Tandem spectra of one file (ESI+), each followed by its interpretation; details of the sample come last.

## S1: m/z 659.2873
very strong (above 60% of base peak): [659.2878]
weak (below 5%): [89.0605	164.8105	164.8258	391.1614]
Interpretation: Best ion formula, uncertain: C33H50NaO8P2+. This ion alone may not settle the call. It comes off at 2.0 min. Collision energy 25.

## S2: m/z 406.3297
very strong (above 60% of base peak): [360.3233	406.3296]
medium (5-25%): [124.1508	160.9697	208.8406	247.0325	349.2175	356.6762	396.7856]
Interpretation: Best ion formula, uncertain: C23H45NNaO3+. This scan alone may not settle the call. It comes off at 2.2 min. Collision energy 25.

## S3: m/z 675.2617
very strong (above 60% of base peak): [119.0859 [C9H11+]]
strong (25-60%): [675.2572 [C33H50KO8P2+ (precursor)]]
medium (5-25%): [133.0649 [C9H9O+]	233.9115]
weak (below 5%): [192.8533	293.2439]
Interpretation: [M+K]+ of C33H50O8P2; best candidate, uncertain: CC(C)(C)c1ccc(OP2(=O)OCC3(CO2)COP(=O)(Oc2ccc(C(C)(C)C)cc2C(C)(C)C)OC3)c(C(C)(C)C)c1. This ion alone may not settle the call. It comes off at 2.1 min. Collision energy 25.

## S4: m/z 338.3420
very strong (above 60% of base peak): [338.3416 [C22H44NO+ (precursor)]]
medium (5-25%): [83.0863 [C6H11+]	88.1127 [C5H14N+]	97.1016 [C7H13+]	303.3060 [C22H39+]]
weak (below 5%): [81.0704 [C6H9+]	95.0860 [C7H11+]	111.0808 [C7H11O+]	135.1171 [C10H15+]	149.8138	214.1580	321.3161 [C22H41O+]]
Interpretation: Likely the lipid FA 22:1 amide (C22H43NO, [M+H]+). It comes off at 2.2 min. Collision energy 25.

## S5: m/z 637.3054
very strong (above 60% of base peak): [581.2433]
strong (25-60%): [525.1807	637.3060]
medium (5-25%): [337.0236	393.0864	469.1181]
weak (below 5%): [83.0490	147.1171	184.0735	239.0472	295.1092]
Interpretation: Best ion formula, uncertain: C33H51O8P2+. This ion alone may not settle the call. It comes off at 2.0 min. Collision energy 25.

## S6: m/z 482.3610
very strong (above 60% of base peak): [104.1075 [C5H14NO+]]
strong (25-60%): [482.3605 [C24H53NO6P+ (precursor)]]
medium (5-25%): [184.0736 [C5H15NO4P+]	421.2096]
weak (below 5%): [86.0970	89.0603	124.9997	133.0861	167.9801]
Interpretation: Likely the lipid LPC O-16:0 (C24H52NO6P, [M+H]+). It comes off at 2.1 min. Collision energy 25.

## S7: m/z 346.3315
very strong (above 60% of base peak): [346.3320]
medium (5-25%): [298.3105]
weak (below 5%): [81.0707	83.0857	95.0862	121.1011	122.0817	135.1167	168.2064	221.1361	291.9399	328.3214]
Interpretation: Composition C20H44NO3+; not identified further. It comes off at 1.9 min. Collision energy 25.

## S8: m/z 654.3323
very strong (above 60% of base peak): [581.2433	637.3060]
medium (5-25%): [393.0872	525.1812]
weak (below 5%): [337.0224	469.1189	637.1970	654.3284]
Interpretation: Best ion formula, uncertain: C33H54NO8P2+. It comes off at 2.0 min. Collision energy 25.

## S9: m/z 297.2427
very strong (above 60% of base peak): [279.2318]
medium (5-25%): [81.0707 [C6H9+]	83.0869 [C6H11+]	85.1018 [C6H13+]	95.0863 [C7H11+]	109.1015 [C8H13+]	121.1013 [C9H13+]	135.0804 [C9H11O+]	135.1167 [C10H15+]	141.1277 [C9H17O+]	156.0988	169.1596 [C11H21O+]	238.0206	247.9762	251.2369	261.2224 [C18H29O+]	290.0109	297.2393]
Interpretation: Composition C18H33O3+; not identified further. It comes off at 2.2 min. Collision energy 25.

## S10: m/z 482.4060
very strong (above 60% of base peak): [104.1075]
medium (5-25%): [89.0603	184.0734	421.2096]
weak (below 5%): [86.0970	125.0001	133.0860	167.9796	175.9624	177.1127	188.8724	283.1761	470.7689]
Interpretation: Best ion formula, uncertain: C25H56NO7+. The spectrum may be mixed. It comes off at 2.2 min. Collision energy 25.

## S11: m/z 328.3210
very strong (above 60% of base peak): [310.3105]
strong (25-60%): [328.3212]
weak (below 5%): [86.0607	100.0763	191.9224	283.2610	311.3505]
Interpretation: Composition C20H42NO2+; not identified further. It comes off at 2.1 min. Collision energy 25.

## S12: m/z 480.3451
very strong (above 60% of base peak): [480.3455 [C24H51NO6P+ (precursor)]]
strong (25-60%): [104.1075 [C5H14NO+]	339.2897]
medium (5-25%): [86.0973 [C5H12N+]	181.0265 [C5H10O5P+]	184.0737 [C5H15NO4P+]	240.1005 [C8H19NO5P+]	296.3314	313.3577	462.4536]
weak (below 5%): [75.9991	125.0002 [C2H6O4P+]	236.8368	381.0185	407.9663]
Interpretation: Likely formula C24H50NO6P ([M+H]+, ion C24H51NO6P+). Class: Glycerophospholipids. The spectrum may be mixed. It comes off at 2.0 min. Collision energy 25.

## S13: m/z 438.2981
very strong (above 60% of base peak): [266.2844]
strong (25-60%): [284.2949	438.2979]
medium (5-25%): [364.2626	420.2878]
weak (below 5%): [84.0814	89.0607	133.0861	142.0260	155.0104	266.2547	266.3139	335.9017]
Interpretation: Composition C21H45NO6P+; not identified further. It comes off at 2.1 min. Collision energy 25.

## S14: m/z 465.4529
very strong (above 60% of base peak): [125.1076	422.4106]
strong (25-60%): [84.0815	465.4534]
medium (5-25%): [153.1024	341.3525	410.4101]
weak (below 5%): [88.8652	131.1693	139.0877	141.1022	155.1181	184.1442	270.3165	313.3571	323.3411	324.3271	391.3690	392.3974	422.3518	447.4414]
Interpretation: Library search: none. Formula: undetermined. Low-mass fragments fit 125.1076 C7H13N2+, 84.0815 C5H10N+. Often a marker: 84.0815 (lysine or pipecolate immonium); isomers are possible. It comes off at 2.0 min. Collision energy 25.

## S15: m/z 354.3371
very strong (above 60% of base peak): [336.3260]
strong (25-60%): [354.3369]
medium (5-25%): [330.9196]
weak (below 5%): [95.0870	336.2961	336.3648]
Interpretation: Composition C22H44NO2+; not identified further. This scan alone may not settle the call. It comes off at 2.2 min. Collision energy 25.

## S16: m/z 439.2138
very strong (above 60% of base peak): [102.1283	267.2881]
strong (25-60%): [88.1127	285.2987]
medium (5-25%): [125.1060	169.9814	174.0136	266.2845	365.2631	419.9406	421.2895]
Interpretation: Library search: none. Formula: undetermined. Low-mass fragments fit 102.1283 C6H16N+, 88.1127 C5H14N+. The spectrum may be mixed. It comes off at 2.2 min. Collision energy 25.

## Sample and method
Organism or sample type: Homo sapiens
Acquired on: Thermo Q Exactive Orbitrap
Strain: RCC4
Method: positive ion mode
Material: renal cancer cells
Medium: DMEM with 10% fetal bovine serum
Extract: methanol-chloroform lipid extraction
Genotype: STBD1 knockdown (shSTBD1)
Title: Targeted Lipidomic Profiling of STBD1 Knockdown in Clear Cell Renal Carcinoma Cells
